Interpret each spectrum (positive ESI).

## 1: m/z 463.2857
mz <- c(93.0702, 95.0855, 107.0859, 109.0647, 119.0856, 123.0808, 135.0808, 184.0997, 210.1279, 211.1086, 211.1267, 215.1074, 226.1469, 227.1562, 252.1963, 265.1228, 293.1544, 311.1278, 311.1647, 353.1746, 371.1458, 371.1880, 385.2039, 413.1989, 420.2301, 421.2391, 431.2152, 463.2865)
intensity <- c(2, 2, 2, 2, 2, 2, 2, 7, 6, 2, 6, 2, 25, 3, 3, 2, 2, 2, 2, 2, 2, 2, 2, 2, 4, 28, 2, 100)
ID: Precursor loses C3H6 to 421.2391. By mass alone: 135.0808 C9H11O+, 123.0808 C8H11O+, 119.0856 C9H11+, 109.0647 C7H9O+, 107.0859 C8H11+, 95.0855 C7H11+, 93.0702 C7H9+. tR 566 s.

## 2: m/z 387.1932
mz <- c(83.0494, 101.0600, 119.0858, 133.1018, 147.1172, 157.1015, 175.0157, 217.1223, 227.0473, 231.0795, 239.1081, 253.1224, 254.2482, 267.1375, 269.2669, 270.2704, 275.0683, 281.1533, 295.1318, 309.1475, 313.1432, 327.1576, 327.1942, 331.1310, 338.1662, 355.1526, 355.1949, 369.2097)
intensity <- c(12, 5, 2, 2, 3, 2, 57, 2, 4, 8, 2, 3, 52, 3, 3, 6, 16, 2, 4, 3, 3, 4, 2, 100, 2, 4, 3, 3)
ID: C21H27N2O5+; most likely C21H26N2O5 as [M+H]+. No structure assigned. tR 567 s.

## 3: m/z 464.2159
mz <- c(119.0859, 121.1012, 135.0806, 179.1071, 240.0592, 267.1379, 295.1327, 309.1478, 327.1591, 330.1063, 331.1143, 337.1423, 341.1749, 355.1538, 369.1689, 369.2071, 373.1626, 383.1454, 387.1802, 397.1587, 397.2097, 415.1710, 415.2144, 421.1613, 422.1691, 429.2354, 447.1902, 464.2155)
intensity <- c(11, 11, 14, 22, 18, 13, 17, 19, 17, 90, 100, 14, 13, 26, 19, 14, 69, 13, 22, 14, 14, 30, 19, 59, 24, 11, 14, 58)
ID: Ion formula probably C24H29F3N3O3+. tR 571 s.
Peak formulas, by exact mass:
464.2155 = C24H29F3N3O3+ (precursor)
447.1902 = C24H26F3N2O3+ loss of NH3
422.1691 = C21H23F3N3O3+ loss of C3H6
421.1613 = C21H22F3N3O3+•
387.1802 = C23H24F3NO+•
373.1626 = C22H23F2O3+ loss of C2H6FN3
369.1689 = C20H24F3O3+ loss of C4H5N3
355.1538 = C22H20F3N+•
341.1749 = C19H23N3O3+•
337.1423 = C19H20F3O2+
331.1143 = C19H17F2O3+
327.1591 = C18H21N3O3+•
295.1327 = C19H19O3+
267.1379 = C18H19O2+
135.0806 = C9H11O+
121.1012 = C9H13+

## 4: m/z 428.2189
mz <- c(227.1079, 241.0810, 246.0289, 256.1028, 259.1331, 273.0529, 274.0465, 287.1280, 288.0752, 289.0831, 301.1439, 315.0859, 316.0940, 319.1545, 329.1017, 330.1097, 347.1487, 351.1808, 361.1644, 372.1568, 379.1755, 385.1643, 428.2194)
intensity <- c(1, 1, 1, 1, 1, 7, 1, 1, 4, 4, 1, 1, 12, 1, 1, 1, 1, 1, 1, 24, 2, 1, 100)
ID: Ranked ion formulas (unconfirmed): C21H35NO6P+, score 0.08. Precursor loses C4H8 to 372.1568. tR 574 s.

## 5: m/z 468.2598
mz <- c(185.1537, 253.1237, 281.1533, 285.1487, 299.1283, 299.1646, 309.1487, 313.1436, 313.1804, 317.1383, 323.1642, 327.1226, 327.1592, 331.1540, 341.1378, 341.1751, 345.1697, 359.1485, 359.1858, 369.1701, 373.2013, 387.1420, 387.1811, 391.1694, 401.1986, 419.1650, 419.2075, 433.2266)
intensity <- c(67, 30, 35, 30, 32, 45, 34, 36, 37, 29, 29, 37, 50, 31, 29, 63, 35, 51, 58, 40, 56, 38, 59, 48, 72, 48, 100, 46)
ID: The ion is C24H38NO8+. tR 575 s.

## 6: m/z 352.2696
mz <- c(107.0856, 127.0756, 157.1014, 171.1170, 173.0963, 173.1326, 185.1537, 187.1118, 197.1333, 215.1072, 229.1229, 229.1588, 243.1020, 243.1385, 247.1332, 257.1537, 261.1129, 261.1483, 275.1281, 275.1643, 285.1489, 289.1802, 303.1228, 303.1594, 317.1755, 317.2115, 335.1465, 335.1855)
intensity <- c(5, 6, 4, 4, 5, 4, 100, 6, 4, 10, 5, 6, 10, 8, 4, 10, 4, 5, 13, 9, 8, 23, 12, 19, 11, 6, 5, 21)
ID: Ion formula probably C17H38NO6+. Some main peaks are unassigned, so the spectrum may be mixed. tR 576 s.

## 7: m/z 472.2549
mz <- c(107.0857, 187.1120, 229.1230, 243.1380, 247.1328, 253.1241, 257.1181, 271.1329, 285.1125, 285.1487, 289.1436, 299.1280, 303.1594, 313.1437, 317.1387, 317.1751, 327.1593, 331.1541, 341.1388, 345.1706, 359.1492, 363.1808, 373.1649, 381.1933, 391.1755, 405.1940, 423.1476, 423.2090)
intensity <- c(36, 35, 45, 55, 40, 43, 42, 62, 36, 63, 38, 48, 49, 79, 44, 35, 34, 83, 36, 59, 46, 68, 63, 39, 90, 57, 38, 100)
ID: The ion is C23H38NO9+. tR 578 s.

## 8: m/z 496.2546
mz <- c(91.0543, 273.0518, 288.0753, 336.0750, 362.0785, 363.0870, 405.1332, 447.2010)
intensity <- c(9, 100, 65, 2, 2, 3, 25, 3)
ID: The ion is C25H38NO9+. A better scan would help confirm this. Some main peaks are unassigned, so the spectrum may be mixed. tR 579 s.

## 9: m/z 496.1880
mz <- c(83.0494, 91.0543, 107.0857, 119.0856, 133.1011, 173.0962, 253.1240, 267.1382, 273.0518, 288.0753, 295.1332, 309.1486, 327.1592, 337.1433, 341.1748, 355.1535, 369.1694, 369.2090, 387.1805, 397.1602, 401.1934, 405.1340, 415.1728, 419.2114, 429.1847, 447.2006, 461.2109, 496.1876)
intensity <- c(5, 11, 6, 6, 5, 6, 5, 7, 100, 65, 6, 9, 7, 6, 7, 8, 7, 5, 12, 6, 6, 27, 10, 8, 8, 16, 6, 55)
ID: Ranked ion formulas (unconfirmed): C27H31NO6P+, score 0.13. By mass alone: 133.1011 C10H13+, 119.0856 C9H11+, 107.0857 C8H11+, 91.0543 C7H7+, 83.0494 C5H7O+. tR 580 s.

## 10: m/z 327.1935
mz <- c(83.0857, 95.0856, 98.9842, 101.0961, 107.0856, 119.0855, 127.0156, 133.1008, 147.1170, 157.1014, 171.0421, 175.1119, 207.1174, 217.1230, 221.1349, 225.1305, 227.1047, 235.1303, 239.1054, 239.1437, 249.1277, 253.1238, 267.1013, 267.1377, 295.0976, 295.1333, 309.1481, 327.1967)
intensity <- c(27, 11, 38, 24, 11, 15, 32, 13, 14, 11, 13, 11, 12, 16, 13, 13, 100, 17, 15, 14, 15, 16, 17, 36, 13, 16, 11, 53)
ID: By mass alone: 157.1014 C12H13+, 147.1170 C11H15+, 133.1008 C10H13+, 119.0855 C9H11+, 107.0856 C8H11+, 101.0961 C6H13O+, 95.0856 C7H11+, 83.0857 C6H11+. tR 582 s.

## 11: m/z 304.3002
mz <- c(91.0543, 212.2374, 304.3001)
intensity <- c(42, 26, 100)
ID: [M]+ of C21H38N: Benzododecinium, CCCCCCCCCCCC[N+](C)(C)Cc1ccccc1, or an isomer much like it. Class: Benzene and substituted derivatives. tR 583 s.
Peak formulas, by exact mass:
304.3001 = C21H38N+ (precursor)
212.2374 = C14H30N+ loss of C7H8
91.0543 = C7H7+
Structure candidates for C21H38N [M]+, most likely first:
Benzododecinium, CCCCCCCCCCCC[N+](C)(C)Cc1ccccc1: 0.97
none of these: 0.03

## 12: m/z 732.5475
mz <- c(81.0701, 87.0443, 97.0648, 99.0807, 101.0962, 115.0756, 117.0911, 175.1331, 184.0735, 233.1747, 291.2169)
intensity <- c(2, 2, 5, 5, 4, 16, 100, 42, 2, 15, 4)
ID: [M+NH4]+ of C36H74O13; best candidate, uncertain: PPG (12), CC(O)COC(C)COC(C)COC(C)COC(C)COC(C)COC(C)COC(C)COC(C)COC(C)COC(C)COC(C)CO. Class: Organooxygen compounds. tR 585 s.
Peak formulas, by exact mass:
233.1747 = C12H25O4+
175.1331 = C9H19O3+
117.0911 = C6H13O2+
115.0756 = C6H11O2+
99.0807 = C6H11O+
97.0648 = C6H9O+
Structure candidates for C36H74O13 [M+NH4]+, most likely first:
PPG (12), CC(O)COC(C)COC(C)COC(C)COC(C)COC(C)COC(C)COC(C)COC(C)COC(C)COC(C)COC(C)CO: 0.67
OCCCOCCCOCCCOCCCOCCCOCCCOCCCOCCCOCCCOCCCOCCCOCCCO: 0.05
none of these: 0.28

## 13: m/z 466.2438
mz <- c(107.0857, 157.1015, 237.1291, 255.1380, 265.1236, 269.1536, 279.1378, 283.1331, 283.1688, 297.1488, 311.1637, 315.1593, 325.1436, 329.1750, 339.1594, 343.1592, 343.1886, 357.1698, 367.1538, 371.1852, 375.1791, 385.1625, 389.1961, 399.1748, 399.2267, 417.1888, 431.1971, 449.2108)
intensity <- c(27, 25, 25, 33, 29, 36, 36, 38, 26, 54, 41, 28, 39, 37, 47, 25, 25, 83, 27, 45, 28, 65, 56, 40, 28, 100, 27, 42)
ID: The ion is C24H36NO8+. tR 589 s.
Peak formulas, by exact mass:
399.2267 = C20H33NO7+•
389.1961 = C22H29O6+ loss of C2H7NO2
371.1852 = C22H27O5+ loss of C2H9NO3
367.1538 = C22H23O5+ loss of C2H13NO3
357.1698 = C21H25O5+
339.1594 = C21H23O4+
329.1750 = C20H25O4+
315.1593 = C19H23O4+
283.1688 = C19H23O2+
269.1536 = C18H21O2+
255.1380 = C17H19O2+
157.1015 = C12H13+
107.0857 = C8H11+

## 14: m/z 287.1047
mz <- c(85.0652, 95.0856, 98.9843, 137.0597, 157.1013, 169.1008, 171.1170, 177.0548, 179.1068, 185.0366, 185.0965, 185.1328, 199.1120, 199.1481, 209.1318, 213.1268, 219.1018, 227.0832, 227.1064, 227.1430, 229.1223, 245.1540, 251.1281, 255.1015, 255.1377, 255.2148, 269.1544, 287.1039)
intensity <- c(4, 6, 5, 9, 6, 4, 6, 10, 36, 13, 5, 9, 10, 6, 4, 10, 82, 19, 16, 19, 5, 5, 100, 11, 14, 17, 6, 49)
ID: Ranked ion formulas (unconfirmed): C14H20ClO4+, score 0.11. Precursor loses HCl to 251.1281, C2H4O2 to 227.0832. By mass alone: 157.1013 C12H13+, 95.0856 C7H11+. tR 593 s.

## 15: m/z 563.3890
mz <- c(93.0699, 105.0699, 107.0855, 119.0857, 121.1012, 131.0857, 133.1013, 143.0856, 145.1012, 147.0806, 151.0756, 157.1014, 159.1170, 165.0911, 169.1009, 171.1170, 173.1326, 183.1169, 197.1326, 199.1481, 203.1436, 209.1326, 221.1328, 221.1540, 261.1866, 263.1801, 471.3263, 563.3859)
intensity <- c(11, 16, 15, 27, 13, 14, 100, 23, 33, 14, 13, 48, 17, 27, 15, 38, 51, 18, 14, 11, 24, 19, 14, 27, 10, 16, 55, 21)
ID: C40H51O2+; most likely C40H50O2 as [M+H]+. No structure assigned. tR 594 s.
Peak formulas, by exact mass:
563.3859 = C40H51O2+ (precursor)
471.3263 = C33H43O2+ loss of C7H8
263.1801 = C20H23+
221.1540 = C14H21O2+
221.1328 = C17H17+
209.1326 = C16H17+
203.1436 = C14H19O+
199.1481 = C15H19+
197.1326 = C15H17+
183.1169 = C14H15+
173.1326 = C13H17+
171.1170 = C13H15+
169.1009 = C13H13+
165.0911 = C10H13O2+
159.1170 = C12H15+
157.1014 = C12H13+
151.0756 = C9H11O2+
147.0806 = C10H11O+
145.1012 = C11H13+
143.0856 = C11H11+
133.1013 = C10H13+
131.0857 = C10H11+
121.1012 = C9H13+
119.0857 = C9H11+
107.0855 = C8H11+
105.0699 = C8H9+
93.0699 = C7H9+

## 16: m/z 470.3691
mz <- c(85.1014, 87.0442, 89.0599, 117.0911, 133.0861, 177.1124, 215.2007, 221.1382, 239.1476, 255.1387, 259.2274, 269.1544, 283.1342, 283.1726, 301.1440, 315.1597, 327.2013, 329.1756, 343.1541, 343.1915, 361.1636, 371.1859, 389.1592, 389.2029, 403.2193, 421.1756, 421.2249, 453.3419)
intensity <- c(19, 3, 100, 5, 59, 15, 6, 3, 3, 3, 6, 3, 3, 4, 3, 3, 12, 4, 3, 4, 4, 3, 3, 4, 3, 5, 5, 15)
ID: [M+NH4]+ of C23H48O8; best candidate, uncertain: CCCCCCCCCOCCOCCOCCOCCOCCOCCOCCO. Class: Organooxygen compounds. tR 595 s.
Peak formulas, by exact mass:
453.3419 = C23H49O8+ loss of NH3
327.2013 = C14H31O8+
215.2007 = C13H27O2+
177.1124 = C8H17O4+
133.0861 = C6H13O3+
117.0911 = C6H13O2+
89.0599 = C4H9O2+
85.1014 = C6H13+
Structure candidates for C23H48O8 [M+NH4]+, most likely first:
CCCCCCCCCOCCOCCOCCOCCOCCOCCOCCO: 0.60
none of these: 0.40

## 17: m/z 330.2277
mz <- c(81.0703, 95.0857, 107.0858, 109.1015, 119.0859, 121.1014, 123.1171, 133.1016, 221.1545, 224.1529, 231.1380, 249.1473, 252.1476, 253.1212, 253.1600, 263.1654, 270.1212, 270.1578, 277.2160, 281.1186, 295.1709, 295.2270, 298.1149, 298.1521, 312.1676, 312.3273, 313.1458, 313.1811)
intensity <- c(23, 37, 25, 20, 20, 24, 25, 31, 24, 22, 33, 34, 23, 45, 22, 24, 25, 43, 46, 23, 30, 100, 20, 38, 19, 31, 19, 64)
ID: Ion formula probably C17H32NO5+. A better scan would help confirm this. tR 595 s.

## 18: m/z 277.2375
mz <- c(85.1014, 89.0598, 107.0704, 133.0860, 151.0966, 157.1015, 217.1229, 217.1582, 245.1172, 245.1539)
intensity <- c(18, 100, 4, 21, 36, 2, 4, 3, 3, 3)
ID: [M+H]+ of C15H32O4, probably 2-[2-(2-nonoxyethoxy)ethoxy]ethanol, CCCCCCCCCOCCOCCOCCO. Class: Organooxygen compounds. tR 596 s.
Peak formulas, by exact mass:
151.0966 = C6H15O4+
107.0704 = C4H11O3+
85.1014 = C6H13+
Structure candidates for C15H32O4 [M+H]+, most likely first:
2-[2-(2-nonoxyethoxy)ethoxy]ethanol, CCCCCCCCCOCCOCCOCCO: 0.73
2-[2-[2-(2-methyloctoxy)ethoxy]ethoxy]ethanol, CCCCCCC(C)COCCOCCOCCO: 0.03
none of these: 0.24

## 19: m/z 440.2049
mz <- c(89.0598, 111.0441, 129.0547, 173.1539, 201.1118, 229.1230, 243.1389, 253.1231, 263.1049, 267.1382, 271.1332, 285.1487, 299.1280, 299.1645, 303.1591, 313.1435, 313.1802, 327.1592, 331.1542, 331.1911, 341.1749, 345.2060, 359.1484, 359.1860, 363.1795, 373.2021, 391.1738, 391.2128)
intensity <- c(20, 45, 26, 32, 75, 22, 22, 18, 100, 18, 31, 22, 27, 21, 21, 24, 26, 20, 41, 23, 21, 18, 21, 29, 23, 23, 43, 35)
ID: Ranked ion formulas (unconfirmed): C23H31NNaO6+, score 0.23. By mass alone: 173.1539 C10H21O2+, 129.0547 C6H9O3+, 111.0441 C6H7O2+, 89.0598 C4H9O2+. tR 597 s.

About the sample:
Source given for the study: Ocean Environmental Samples
MS platform: Q Exactive
Run details: method: Q Exactive LC-MS
Data set: 220420 PlumesBlooms EnvMetabOrbi
